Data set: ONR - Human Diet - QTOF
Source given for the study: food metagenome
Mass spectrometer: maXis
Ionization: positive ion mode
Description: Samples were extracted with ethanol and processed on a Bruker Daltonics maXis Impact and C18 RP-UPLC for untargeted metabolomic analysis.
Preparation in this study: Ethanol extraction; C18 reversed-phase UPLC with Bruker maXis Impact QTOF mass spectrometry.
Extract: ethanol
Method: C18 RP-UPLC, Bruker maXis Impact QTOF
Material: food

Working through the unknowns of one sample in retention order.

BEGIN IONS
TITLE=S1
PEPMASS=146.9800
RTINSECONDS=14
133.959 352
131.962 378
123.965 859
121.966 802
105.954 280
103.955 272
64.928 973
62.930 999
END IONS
Reads as inorganic or metal-containing ion. Estimated probability 0.80.

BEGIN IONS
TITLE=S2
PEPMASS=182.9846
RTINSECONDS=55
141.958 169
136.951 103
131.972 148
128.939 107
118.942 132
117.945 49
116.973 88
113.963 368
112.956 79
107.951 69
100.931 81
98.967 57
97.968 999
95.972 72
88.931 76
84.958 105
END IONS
Reads as inorganic or metal-containing ion. Estimated probability 0.80.

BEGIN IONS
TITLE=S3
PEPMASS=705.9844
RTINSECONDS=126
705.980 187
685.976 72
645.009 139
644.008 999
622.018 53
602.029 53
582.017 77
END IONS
No confident formula. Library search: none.

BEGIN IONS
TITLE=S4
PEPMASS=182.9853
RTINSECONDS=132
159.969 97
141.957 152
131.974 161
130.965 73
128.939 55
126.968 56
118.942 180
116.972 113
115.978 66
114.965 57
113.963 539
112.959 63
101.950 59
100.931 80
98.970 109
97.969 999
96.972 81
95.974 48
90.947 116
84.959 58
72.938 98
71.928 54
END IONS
Reads as inorganic or metal-containing ion. Estimated probability 0.80.

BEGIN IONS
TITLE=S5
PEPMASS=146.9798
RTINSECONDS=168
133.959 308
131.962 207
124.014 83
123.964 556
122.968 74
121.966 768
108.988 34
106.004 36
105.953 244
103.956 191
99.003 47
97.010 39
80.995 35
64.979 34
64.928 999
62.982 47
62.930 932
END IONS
Reads as inorganic or metal-containing ion. Estimated probability 0.80.

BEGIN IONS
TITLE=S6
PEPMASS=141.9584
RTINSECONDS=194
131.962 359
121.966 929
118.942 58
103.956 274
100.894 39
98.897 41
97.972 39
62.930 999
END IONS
Reads as inorganic or metal-containing ion. Estimated probability 0.80.

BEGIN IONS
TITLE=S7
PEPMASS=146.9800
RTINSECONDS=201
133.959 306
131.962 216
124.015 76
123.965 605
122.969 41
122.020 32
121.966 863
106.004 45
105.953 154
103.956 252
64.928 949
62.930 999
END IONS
Reads as inorganic or metal-containing ion. Estimated probability 0.80.

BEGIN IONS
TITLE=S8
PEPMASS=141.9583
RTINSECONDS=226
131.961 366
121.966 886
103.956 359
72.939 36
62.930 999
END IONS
Reads as inorganic or metal-containing ion. Estimated probability 0.80.

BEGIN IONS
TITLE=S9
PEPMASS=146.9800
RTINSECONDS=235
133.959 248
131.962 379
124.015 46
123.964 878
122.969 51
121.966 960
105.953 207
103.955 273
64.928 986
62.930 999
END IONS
Reads as inorganic or metal-containing ion. Estimated probability 0.80.

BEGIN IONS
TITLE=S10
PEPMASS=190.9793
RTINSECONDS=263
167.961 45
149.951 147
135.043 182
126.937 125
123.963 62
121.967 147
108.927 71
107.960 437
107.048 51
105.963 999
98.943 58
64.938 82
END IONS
Reads as inorganic or metal-containing ion. Estimated probability 0.80.

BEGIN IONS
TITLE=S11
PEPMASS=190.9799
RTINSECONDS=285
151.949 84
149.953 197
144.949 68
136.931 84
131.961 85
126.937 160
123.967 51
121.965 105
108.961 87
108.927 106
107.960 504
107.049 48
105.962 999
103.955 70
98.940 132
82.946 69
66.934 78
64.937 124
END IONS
Reads as inorganic or metal-containing ion. Estimated probability 0.80.

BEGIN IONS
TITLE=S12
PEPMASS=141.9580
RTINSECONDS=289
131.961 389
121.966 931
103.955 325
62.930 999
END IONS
Reads as inorganic or metal-containing ion. Estimated probability 0.80.

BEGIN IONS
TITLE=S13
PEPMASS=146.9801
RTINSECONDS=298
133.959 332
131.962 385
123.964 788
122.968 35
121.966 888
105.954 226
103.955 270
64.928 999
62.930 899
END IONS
Reads as inorganic or metal-containing ion. Estimated probability 0.80.

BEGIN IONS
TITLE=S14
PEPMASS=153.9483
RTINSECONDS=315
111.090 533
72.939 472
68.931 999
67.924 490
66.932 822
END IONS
Reads as inorganic or metal-containing ion. Estimated probability 0.65.

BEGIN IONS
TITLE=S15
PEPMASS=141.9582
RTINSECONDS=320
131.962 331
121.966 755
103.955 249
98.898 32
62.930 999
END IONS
Reads as inorganic or metal-containing ion. Estimated probability 0.80.

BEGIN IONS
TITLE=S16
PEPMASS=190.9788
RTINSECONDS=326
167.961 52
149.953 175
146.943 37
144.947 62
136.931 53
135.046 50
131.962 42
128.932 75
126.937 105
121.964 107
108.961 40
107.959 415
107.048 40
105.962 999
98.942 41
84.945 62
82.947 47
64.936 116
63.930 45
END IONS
Reads as inorganic or metal-containing ion. Estimated probability 0.80.

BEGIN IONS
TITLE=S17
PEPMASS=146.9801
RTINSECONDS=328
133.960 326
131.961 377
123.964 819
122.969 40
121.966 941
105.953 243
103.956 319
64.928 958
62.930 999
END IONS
Reads as inorganic or metal-containing ion. Estimated probability 0.80.

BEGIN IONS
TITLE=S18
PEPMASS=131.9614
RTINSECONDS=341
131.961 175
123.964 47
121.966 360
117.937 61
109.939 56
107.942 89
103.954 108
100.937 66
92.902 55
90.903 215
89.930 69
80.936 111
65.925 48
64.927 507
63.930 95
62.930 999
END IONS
Reads as inorganic or metal-containing ion. Estimated probability 0.80.

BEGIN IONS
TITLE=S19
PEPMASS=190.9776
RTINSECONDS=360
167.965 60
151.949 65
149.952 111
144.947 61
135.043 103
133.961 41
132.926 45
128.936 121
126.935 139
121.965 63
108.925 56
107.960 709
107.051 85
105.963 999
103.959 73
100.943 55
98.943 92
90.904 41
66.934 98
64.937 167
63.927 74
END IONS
Reads as inorganic or metal-containing ion. Estimated probability 0.80.

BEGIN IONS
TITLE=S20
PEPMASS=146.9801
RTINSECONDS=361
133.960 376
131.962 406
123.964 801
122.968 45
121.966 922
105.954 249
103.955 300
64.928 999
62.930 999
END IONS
Reads as inorganic or metal-containing ion. Estimated probability 0.80.

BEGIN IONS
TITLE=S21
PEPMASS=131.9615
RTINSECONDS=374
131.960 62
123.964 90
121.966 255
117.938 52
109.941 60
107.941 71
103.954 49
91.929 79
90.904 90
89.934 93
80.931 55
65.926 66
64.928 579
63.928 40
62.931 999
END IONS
Reads as inorganic or metal-containing ion. Estimated probability 0.80.

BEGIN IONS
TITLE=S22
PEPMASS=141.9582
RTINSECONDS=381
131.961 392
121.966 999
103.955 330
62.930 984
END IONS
Reads as inorganic or metal-containing ion. Estimated probability 0.80.
